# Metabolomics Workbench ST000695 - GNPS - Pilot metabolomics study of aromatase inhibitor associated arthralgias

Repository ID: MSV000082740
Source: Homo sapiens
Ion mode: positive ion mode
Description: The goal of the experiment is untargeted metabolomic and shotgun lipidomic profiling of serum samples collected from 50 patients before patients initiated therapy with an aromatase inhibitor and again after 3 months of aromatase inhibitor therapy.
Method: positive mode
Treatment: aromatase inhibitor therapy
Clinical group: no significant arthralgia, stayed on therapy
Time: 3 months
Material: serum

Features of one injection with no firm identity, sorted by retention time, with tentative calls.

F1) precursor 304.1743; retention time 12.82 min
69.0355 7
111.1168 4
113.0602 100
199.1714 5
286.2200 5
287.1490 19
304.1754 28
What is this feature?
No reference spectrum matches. Formula candidates: C14H26NO6+ (47% of fragment height). If C14H26NO6+: assigned ions: 287.1490 C14H23O6+, 113.0602 C6H9O2+, 111.1168 C8H15+. Neutral losses: NH3 to 287.1490.

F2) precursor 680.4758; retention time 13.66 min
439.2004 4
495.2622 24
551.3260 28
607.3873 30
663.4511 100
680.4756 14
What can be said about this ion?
Likely Tris(2,4-di-tert-butylphenyl)phosphate, CC(C)(C)c1ccc(OP(=O)(Oc2ccc(C(C)(C)C)cc2C(C)(C)C)Oc2ccc(C(C)(C)C)cc2C(C)(C)C)c(C(C)(C)C)c1 or a close isomer (C42H63O4P, [M+NH4]+). Likely class: Organic phosphoric acids and derivatives.
Structure candidates for C42H63O4P [M+NH4]+, most likely first: 41% Tris(2,4-di-tert-butylphenyl)phosphate, CC(C)(C)c1ccc(OP(=O)(Oc2ccc(C(C)(C)C)cc2C(C)(C)C)Oc2ccc(C(C)(C)C)cc2C(C)(C)C)c(C(C)(C)C)c1; 4% tris(3,5-ditert-butylphenyl) phosphate, CC(C)(C)c1cc(OP(=O)(Oc2cc(C(C)(C)C)cc(C(C)(C)C)c2)Oc2cc(C(C)(C)C)cc(C(C)(C)C)c2)cc(C(C)(C)C)c1; 55% none of these
Fragment ions: 680.4756 C42H67NO4P+ (precursor); 663.4511 C42H64O4P+ (loss of NH3); 607.3873 C38H56O4P+ (loss of C4H11N); 551.3260 C34H48O4P+; 439.2004 C26H32O4P+

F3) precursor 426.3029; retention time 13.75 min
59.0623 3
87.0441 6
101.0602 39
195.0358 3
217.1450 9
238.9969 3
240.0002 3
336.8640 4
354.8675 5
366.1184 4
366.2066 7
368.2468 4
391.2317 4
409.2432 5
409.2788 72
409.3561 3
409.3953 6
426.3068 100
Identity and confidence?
Tentative composition C20H44NO8+.
Structure candidates for C20H40O8 [M+NH4]+, most likely first: 11% CC(=O)OCC(C)OCC(C)OCC(C)OCC(C)OCC(C)OCC(C)O (in silico); 89% none of these
Fragment ions: 426.3068 C20H44NO8+ (precursor); 409.2788 C20H41O8+ (loss of NH3); 217.1450 C11H21O4+; 101.0602 C5H9O2+; 87.0441 C4H7O2+

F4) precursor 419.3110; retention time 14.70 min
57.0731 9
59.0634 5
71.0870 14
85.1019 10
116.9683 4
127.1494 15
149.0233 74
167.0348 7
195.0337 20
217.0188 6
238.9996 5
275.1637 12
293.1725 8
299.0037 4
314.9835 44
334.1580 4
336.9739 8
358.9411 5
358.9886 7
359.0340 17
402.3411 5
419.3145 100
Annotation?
Tentatively Diisononyl phthalate, CC(C)CCCCCCOC(=O)c1ccccc1C(=O)OCCCCCCC(C)C or a related isomer (C26H42O4, [M+H]+).

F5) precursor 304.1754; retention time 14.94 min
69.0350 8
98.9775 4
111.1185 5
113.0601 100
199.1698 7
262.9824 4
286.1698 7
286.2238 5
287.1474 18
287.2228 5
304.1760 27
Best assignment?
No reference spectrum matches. Formula candidates: C14H26NO6+ (44% of fragment height). If C14H26NO6+: peaks explained: 287.1474 C14H23O6+, 199.1698 C12H23O2+, 113.0601 C6H9O2+.

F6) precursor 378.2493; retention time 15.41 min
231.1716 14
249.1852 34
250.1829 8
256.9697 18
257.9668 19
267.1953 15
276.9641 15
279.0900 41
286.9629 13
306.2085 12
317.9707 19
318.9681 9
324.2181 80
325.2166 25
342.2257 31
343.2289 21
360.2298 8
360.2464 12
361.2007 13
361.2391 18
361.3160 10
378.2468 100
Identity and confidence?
Tentative composition C18H36NO7+. A better scan would help confirm this.

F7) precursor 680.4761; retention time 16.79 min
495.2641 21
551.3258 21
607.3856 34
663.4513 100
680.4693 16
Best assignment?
Likely Tris(2,4-di-tert-butylphenyl)phosphate, CC(C)(C)c1ccc(OP(=O)(Oc2ccc(C(C)(C)C)cc2C(C)(C)C)Oc2ccc(C(C)(C)C)cc2C(C)(C)C)c(C(C)(C)C)c1 or a close isomer (C42H63O4P, [M+NH4]+). Likely class: Organic phosphoric acids and derivatives.
Structure candidates for C42H63O4P [M+NH4]+, most likely first: 41% Tris(2,4-di-tert-butylphenyl)phosphate, CC(C)(C)c1ccc(OP(=O)(Oc2ccc(C(C)(C)C)cc2C(C)(C)C)Oc2ccc(C(C)(C)C)cc2C(C)(C)C)c(C(C)(C)C)c1; 4% tris(3,5-ditert-butylphenyl) phosphate, CC(C)(C)c1cc(OP(=O)(Oc2cc(C(C)(C)C)cc(C(C)(C)C)c2)Oc2cc(C(C)(C)C)cc(C(C)(C)C)c2)cc(C(C)(C)C)c1; 55% none of these
Fragment ions: 663.4513 C42H64O4P+ (loss of NH3); 551.3258 C34H48O4P+; 495.2641 C30H40O4P+

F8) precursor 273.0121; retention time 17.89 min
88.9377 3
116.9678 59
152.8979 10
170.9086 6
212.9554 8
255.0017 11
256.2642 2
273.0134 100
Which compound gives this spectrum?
Reads as inorganic or metal-containing ion.

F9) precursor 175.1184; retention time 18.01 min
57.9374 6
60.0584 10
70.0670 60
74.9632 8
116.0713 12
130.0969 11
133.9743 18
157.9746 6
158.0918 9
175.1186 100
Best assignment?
Ion formula C6H15N4O2+; adduct and structure open. A better scan would help confirm this.

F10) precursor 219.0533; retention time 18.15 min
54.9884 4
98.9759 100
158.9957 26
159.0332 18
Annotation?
Reads as metal adduct ion.

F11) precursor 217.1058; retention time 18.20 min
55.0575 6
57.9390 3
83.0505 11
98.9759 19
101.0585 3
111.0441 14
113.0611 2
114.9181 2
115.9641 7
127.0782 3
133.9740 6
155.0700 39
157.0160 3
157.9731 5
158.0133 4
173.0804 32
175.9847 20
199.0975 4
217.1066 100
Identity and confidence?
[M+H]+ of C10H16O5; best candidate, uncertain: Lactone G (AA-DEG), O=C1CCCCC(=O)OCCOCCO1.
Structure candidates, most likely first: 68% Lactone G (AA-DEG), O=C1CCCCC(=O)OCCOCCO1 as [M+H]+; 7% bis(2-hydroxyethyl) hexanedioate, O=C(CCCCC(=O)OCCO)OCCO as [M+H-H2O]+; 25% none of these
Fragment ions: 217.1066 C10H17O5+ (precursor); 199.0975 C10H15O4+ (loss of H2O); 173.0804 C8H13O4+ (loss of C2H4O); 155.0700 C8H11O3+ (loss of C2H6O2); 113.0611 C6H9O2+; 111.0441 C6H7O2+; 83.0505 C5H7O+

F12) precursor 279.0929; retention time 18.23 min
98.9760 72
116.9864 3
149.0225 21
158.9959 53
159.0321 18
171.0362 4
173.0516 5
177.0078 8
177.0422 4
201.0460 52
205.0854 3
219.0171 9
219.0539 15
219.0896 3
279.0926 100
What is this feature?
Ion formula C18H16OP+; adduct and structure open. Much of the strong signal is not assigned to this ion.

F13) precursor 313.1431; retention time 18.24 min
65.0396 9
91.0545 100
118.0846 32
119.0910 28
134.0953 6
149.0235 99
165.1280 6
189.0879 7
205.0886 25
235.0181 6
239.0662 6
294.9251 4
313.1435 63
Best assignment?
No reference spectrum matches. No formula scored well. Low-mass fragments fit 91.0545 C7H7+, 65.0396 C5H5+. Commonly read as 91.0545 (benzyl or tropylium), though other structures fit.

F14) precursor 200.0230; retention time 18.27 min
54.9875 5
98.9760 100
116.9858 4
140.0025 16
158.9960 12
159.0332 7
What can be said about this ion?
Likely calcium adduct ion: CaC6H10NO4+.

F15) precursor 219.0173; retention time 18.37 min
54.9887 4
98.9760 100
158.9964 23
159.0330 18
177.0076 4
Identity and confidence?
Reads as metal adduct ion.

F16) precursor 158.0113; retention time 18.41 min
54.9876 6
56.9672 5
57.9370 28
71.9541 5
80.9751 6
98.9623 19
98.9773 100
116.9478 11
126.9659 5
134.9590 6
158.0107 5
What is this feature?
Reads as inorganic or metal-containing ion.

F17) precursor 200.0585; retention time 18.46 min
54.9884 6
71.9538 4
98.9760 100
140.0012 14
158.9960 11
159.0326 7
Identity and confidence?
Likely calcium adduct ion: CaC7H14NO3+.
